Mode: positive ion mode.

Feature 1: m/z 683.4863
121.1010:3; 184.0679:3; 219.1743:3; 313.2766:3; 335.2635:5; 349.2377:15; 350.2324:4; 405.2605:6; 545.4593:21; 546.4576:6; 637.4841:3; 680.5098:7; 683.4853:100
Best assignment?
Best ion formula, uncertain: C40H68NaO7+. Another ion of the same compound would help confirm this. Elutes at 10.0 min.

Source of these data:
Source given for the study: food metagenome
Acquired on: maXis
Sample: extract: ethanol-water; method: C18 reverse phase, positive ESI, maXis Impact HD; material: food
Title: GFOP - Food - Plate1-26;28
Keywords: Food, Global FoodOmics, GFOP, Beverage
Repository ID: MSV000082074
